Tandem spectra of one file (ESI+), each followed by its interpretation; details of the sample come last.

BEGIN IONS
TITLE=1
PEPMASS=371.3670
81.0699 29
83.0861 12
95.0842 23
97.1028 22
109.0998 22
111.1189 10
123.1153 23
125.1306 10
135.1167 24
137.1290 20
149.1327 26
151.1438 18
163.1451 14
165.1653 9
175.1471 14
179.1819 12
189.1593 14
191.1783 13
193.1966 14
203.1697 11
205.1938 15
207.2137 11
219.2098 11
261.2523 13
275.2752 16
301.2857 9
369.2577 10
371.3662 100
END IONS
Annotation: The ion is C27H47+. This scan alone may not settle the call. Observed at 9.8 min.

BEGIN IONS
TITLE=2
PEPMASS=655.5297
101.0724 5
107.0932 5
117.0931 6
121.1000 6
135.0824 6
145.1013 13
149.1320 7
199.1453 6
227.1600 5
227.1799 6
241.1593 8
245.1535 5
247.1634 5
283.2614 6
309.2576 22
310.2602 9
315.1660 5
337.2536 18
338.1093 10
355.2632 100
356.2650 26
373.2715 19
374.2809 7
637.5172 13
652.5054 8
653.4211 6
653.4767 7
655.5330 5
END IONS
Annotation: [M+H]+ of C42H70O5; probably CCCCCC=CCC=CCCCCCCCC(=O)OC1CCC2(C)C(CCC3C2CC(O)C2(C)C(C(C)CCC(=O)O)CCC32)C1 or a near isomer. Class: Steroids and steroid derivatives. Estimated probability 0.75. Observed at 9.9 min.
Assigned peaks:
121.1000 = C9H13+
145.1013 = C11H13+
149.1320 = C11H17+
227.1799 = C17H23+
241.1593 = C17H21O+
245.1535 = C16H21O2+
283.2614 = C18H35O2+
309.2576 = C23H33+
337.2536 = C24H33O+
355.2632 = C24H35O2+
373.2715 = C24H37O3+
637.5172 = C42H69O4+ (loss of H2O)
655.5330 = precursor

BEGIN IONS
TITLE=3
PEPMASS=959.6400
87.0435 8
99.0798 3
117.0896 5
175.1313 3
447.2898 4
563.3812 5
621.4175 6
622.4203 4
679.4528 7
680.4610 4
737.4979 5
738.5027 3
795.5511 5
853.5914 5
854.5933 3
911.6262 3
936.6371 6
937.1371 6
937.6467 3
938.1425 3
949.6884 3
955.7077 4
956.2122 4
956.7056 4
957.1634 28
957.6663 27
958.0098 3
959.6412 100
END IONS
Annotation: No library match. Formula: undetermined. Fragments with one fitting formula: 87.0435 C4H7O2+. Observed at 9.9 min.

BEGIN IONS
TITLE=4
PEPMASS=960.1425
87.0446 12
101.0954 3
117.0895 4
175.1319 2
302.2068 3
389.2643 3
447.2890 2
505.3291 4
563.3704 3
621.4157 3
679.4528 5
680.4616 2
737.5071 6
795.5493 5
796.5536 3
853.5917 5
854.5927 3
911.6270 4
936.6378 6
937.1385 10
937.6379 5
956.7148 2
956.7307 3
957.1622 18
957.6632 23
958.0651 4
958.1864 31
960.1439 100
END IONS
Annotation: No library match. Formula: undetermined. Fragments with one fitting formula: 87.0446 C4H7O2+. Observed at 9.9 min.

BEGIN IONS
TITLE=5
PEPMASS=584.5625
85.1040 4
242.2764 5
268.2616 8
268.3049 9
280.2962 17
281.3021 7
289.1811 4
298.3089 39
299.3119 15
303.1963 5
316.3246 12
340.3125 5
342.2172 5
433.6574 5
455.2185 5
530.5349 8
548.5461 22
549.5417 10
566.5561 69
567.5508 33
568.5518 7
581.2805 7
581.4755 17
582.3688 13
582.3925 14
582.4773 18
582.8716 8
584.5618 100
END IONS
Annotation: The ion is C36H74NO4+. This scan alone may not settle the call. Observed at 9.9 min.

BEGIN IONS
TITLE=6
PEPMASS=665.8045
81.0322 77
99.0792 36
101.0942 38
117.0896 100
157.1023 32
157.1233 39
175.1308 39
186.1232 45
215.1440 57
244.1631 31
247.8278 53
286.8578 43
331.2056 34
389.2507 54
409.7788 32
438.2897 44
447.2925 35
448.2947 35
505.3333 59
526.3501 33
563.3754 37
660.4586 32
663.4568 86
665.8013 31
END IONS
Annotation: Reads as inorganic or metal-containing ion. This scan alone may not settle the call. Estimated probability 0.73. Observed at 9.9 min.

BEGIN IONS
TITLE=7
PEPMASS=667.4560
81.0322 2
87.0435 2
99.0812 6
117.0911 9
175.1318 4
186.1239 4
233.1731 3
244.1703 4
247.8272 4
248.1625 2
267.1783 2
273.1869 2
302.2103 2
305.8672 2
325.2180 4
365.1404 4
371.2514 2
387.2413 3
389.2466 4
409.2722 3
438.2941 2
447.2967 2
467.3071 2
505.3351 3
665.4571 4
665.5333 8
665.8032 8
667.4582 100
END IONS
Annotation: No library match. Formula: undetermined. Fragments with one fitting formula: 117.0911 C6H13O2+, 87.0435 C4H7O2+. Observed at 9.9 min.

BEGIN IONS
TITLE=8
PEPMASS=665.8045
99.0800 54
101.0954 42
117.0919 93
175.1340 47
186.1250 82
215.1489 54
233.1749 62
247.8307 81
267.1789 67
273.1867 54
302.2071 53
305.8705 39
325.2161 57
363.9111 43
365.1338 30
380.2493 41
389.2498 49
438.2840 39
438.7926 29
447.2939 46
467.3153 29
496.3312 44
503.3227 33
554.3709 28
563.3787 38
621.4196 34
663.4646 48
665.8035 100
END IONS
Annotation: Reads as inorganic or metal-containing ion. This scan alone may not settle the call. Estimated probability 0.67. Observed at 10.0 min.

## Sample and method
Organism or sample type: Homo sapiens
Acquired on: maXis
Material: feces
Data set: Danone fermentation study
Tags: fecal, fermentation, fermented foods
MassIVE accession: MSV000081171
